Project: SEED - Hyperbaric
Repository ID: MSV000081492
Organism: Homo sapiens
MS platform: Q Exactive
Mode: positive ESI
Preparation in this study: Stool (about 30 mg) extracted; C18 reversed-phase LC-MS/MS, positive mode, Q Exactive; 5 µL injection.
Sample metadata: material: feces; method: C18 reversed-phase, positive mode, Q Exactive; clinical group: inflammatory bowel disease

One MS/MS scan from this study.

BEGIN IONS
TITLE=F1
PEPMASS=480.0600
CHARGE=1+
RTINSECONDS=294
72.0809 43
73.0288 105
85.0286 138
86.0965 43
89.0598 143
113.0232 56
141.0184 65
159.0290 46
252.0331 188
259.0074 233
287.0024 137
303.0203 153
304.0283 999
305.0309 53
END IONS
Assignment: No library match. Formula: undetermined. Precursor loses C6H8O6 to 304.0283. Low-mass fragments fit 113.0232 C5H5O3+, 89.0598 C4H9O2+, 85.0286 C4H5O2+, 73.0288 C3H5O2+.
